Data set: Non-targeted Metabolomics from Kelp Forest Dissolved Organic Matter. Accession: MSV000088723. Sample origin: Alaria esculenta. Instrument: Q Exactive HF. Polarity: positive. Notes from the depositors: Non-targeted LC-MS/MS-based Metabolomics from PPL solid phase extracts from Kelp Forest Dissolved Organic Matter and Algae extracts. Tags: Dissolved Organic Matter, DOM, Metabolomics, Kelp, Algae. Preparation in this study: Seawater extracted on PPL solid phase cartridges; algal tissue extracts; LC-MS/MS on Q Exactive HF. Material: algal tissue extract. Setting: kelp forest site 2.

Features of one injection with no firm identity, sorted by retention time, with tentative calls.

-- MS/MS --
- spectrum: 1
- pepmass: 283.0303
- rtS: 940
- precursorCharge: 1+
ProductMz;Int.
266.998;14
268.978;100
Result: Likely inorganic or metal-containing ion. Estimated probability 0.80.

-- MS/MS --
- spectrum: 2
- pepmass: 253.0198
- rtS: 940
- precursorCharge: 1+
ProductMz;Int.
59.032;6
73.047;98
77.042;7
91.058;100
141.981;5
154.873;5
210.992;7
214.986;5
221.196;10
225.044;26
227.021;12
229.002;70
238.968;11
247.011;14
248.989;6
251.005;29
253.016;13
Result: Likely iron adduct ion: FeC7H17O4S+. Estimated probability 0.92.

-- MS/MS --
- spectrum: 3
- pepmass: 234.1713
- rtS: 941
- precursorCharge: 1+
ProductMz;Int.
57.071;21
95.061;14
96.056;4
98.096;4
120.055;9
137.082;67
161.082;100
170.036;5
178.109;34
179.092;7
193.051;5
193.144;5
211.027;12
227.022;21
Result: Losses from the precursor: C4H8 to 178.109. Ion C12H20N5+, likely [M+H]+ of C12H19N5; structure open. Estimated probability 0.75.

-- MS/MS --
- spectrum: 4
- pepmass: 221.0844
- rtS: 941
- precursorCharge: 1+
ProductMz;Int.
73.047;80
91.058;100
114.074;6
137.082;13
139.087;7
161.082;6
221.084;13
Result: Likely metal adduct ion. Estimated probability 0.97.

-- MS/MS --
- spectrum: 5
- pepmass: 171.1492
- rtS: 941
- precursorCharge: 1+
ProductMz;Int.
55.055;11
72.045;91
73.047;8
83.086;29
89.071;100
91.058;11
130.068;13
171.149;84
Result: Ion C9H19N2O+, likely [M+H]+ of C9H18N2O; structure open. Estimated probability 0.89.
Candidates for C9H18N2O [M+H]+, with the chance of each: 3-Cyclohexyl-1,1-dimethylurea, CN(C)C(=O)NC1CCCCC1, p=0.15; none of these, p=0.85

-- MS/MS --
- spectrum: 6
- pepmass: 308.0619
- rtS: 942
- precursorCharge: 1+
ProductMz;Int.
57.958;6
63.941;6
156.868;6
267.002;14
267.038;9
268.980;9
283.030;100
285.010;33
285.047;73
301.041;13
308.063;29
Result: Likely metal adduct ion. Estimated probability 0.62.

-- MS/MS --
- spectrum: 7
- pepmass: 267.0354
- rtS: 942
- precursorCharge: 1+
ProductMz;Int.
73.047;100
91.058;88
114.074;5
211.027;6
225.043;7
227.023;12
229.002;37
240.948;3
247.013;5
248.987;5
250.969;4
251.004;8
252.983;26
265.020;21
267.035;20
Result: Likely metal adduct ion. This scan alone may not settle the call. Estimated probability 0.95.

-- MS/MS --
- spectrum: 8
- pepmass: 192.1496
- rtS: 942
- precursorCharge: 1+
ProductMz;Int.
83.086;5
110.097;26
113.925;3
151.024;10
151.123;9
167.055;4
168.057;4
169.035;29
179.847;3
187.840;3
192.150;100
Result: Ion formula probably C11H18N3+.

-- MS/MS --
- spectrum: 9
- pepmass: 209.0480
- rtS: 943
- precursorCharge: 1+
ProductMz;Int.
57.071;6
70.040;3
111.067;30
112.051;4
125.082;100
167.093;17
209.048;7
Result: By mass alone: 111.067 C4H7N4+. No confident formula. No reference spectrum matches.

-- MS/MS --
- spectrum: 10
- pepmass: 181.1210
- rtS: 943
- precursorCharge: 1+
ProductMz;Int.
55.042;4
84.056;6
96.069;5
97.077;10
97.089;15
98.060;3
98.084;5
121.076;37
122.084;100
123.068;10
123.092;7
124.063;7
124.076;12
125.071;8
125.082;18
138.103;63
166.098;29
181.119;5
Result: By mass alone: 166.098 C8H12N3O+, 138.103 C7H12N3+, 125.082 C5H9N4+, 124.076 C7H10NO+, 121.076 C7H9N2+. No confident formula. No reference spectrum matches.

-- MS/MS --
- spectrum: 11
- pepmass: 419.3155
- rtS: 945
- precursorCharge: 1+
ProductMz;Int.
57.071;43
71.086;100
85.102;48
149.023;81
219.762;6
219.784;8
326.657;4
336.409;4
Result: Ion C26H43O4+, likely [M+H]+ of C26H42O4; structure open. Class: Benzene and substituted derivatives. Estimated probability 0.97.
Candidates for C26H42O4 [M+H]+, with the chance of each: Diisononyl phthalate, CC(C)CCCCCCOC(=O)c1ccccc1C(=O)OCCCCCCC(C)C, p=0.30; Bis(3,5,5-trimethylhexyl) phthalate, CC(CCOC(=O)c1ccccc1C(=O)OCCC(C)CC(C)(C)C)CC(C)(C)C, p=0.05; bis(2,4-dimethylheptyl) benzene-1,2-dicarboxylate, CCCC(C)CC(C)COC(=O)c1ccccc1C(=O)OCC(C)CC(C)CCC, p=0.03; none of these, p=0.62

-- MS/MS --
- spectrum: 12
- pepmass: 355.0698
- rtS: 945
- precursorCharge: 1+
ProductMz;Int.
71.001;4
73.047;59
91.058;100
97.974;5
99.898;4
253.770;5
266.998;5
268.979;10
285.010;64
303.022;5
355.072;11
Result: Likely siloxane background ion. Estimated probability 0.95.

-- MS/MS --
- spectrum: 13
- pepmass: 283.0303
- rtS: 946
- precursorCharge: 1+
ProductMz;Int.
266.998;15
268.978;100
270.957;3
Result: Likely inorganic or metal-containing ion. Estimated probability 0.80.

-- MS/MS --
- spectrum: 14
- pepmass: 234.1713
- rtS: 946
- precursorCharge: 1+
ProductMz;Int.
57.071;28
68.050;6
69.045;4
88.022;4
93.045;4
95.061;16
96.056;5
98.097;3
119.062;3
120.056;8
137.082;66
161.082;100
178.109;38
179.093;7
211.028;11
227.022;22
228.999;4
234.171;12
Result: Losses from the precursor: C4H8 to 178.109. Ion C12H20N5+, likely [M+H]+ of C12H19N5; structure open. Estimated probability 0.75.

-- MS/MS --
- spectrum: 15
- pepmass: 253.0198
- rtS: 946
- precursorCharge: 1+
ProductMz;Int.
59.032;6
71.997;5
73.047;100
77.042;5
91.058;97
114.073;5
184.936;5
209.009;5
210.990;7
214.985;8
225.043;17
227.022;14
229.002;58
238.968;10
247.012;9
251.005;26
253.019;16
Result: Likely iron adduct ion: FeC7H17O4S+. Estimated probability 0.92.

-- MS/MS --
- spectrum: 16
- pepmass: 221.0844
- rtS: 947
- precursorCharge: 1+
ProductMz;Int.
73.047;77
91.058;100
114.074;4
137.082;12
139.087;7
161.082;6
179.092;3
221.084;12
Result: Likely metal adduct ion. Estimated probability 0.97.

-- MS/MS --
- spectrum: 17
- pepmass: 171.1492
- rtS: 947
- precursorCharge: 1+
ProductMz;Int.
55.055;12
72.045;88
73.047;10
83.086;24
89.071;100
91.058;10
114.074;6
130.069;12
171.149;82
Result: Ion C9H19N2O+, likely [M+H]+ of C9H18N2O; structure open. Estimated probability 0.89.
Candidates for C9H18N2O [M+H]+, with the chance of each: 3-Cyclohexyl-1,1-dimethylurea, CN(C)C(=O)NC1CCCCC1, p=0.15; none of these, p=0.85

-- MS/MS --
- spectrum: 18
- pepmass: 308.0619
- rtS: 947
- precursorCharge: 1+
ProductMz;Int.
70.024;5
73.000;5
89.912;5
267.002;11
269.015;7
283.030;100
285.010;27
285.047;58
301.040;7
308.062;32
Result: Likely metal adduct ion. Estimated probability 0.62.

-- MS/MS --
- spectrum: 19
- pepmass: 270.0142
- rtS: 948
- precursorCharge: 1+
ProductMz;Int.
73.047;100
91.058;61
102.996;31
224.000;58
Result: Likely siloxane background ion. Estimated probability 0.95.
